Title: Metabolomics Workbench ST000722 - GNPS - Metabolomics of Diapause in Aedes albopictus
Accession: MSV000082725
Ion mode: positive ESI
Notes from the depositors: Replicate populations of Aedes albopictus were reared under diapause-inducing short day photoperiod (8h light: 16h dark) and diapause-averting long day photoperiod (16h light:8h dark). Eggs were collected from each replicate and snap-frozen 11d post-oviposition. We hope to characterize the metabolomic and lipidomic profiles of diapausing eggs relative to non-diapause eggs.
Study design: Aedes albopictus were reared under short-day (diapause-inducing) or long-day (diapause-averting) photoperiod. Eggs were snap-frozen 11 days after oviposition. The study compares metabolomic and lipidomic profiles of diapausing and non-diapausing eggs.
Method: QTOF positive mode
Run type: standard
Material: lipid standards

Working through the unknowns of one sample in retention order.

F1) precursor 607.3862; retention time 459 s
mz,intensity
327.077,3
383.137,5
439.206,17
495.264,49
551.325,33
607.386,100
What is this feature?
C38H56O4P+; most likely C38H55O4P as [M+H]+. No structure assigned. Class: Organic phosphoric acids and derivatives. (p = 0.87).
Chance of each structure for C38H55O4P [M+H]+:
- 0.16 CC(C)(C)c1ccc(OP(=O)(Oc2ccc(C(C)(C)C)cc2C(C)(C)C)Oc2ccc(C(C)(C)C)cc2C(C)(C)C)cc1 (in silico)
- 0.04 (2-tert-butylphenyl) bis(2,4-ditert-butylphenyl) phosphate, CC(C)(C)c1ccc(OP(=O)(Oc2ccccc2C(C)(C)C)Oc2ccc(C(C)(C)C)cc2C(C)(C)C)c(C(C)(C)C)c1
- 0.80 not listed
Assigned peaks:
- 327.077: C18H16O4P+
- 495.264: C30H40O4P+
- 551.325: C34H48O4P+ loss of C4H8
- 607.386: C38H56O4P+ precursor

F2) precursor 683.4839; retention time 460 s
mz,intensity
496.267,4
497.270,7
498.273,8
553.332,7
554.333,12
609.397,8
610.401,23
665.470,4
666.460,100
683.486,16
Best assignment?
Tentative formulas, best first: C37H67N2O9+ 0.65. Under C37H67N2O9+: peaks explained: 666.460 C37H64NO9+, 609.397 C34H57O9+, 554.333 C29H48NO9+. Mass differences fit NH3 to 666.460.

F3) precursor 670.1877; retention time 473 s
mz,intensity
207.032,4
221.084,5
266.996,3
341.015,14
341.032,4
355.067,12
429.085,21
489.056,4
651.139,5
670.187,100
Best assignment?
Reads as siloxane background ion. (p = 0.95)

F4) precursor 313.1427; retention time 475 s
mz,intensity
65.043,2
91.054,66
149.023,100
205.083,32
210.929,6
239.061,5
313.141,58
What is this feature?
Likely Benzyl butyl phthalate, CCCCOC(=O)c1ccccc1C(=O)OCc1ccccc1 or a close isomer (C19H20O4, [M+H]+). Class: Benzene and substituted derivatives. (p = 0.81).
Chance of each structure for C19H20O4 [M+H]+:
- 0.45 Benzyl butyl phthalate, CCCCOC(=O)c1ccccc1C(=O)OCc1ccccc1
- 0.55 not listed
Assigned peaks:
- 91.054: C7H7+
- 149.023: C8H5O3+
- 313.141: C19H21O4+ precursor

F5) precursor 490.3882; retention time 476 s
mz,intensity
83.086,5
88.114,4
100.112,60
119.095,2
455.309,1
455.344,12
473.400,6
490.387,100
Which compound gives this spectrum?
Tentative composition C30H52NO4+. (p = 0.53).
Assigned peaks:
- 83.086: C6H11+
- 100.112: C6H14N+
- 490.387: C30H52NO4+ precursor

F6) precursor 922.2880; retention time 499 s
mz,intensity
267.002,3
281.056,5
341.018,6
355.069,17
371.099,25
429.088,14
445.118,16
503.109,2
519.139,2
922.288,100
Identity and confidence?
Reads as siloxane background ion. (p = 0.95)

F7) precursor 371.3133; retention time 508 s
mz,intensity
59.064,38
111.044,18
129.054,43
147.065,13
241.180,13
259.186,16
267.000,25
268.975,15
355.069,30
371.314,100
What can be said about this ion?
C22H43O4+; most likely C22H42O4 as [M+H]+. No structure assigned.

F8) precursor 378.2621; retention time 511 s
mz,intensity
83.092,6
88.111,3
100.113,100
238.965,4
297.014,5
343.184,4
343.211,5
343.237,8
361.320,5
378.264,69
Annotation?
Tentative formulas, best first: C22H36NO4+ 0.14. Small ions: 100.113 C6H14N+.

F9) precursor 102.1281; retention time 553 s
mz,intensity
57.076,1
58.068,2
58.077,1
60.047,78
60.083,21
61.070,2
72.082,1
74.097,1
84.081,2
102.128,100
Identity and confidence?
Tentative composition C6H16N+.

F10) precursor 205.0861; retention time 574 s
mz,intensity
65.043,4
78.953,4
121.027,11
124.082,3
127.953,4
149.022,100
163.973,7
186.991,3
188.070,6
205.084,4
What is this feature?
Likely Monobutyl phthalate, CCCCOC(=O)c1ccccc1C(=O)O or a close isomer (C12H14O4, [M+H-H2O]+). Class: Benzene and substituted derivatives. (p = 0.83).
Chance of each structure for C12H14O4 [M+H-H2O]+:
- 0.39 Monobutyl phthalate, CCCCOC(=O)c1ccccc1C(=O)O
- 0.61 not listed
Assigned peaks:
- 121.027: C7H5O2+ loss of C5H8O
- 149.022: C8H5O3+ loss of C4H8
- 205.084: C12H13O3+ precursor

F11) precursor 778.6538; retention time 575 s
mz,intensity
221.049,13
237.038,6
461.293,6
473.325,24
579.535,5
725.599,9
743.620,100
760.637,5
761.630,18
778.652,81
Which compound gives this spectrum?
Tentative composition C47H88NO7+. The call may need more than this one scan. (p = 0.51).
Assigned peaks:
- 237.038: C11H9O6+
- 579.535: C37H71O4+
- 743.620: C47H83O6+ loss of H2O + NH3
- 761.630: C47H85O7+ loss of NH3
- 778.652: C47H88NO7+ precursor

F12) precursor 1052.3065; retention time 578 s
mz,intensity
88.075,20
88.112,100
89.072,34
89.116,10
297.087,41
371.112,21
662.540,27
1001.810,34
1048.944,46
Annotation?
Small ions: 88.112 C5H14N+, 88.075 C4H10NO+.

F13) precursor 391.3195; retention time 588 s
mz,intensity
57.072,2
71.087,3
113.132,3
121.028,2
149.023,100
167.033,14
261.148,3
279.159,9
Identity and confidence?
Tentative composition C25H43O3+. The call may need more than this one scan.

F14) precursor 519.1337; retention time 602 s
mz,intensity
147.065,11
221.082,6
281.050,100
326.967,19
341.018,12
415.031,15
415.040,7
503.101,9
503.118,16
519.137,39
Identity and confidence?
Reads as siloxane background ion. (p = 0.95)

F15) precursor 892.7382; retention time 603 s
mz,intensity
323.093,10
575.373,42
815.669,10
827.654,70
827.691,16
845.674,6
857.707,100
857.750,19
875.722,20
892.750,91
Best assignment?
Tentative composition C55H99NNaO6+. Another ion of the same compound would help confirm this.
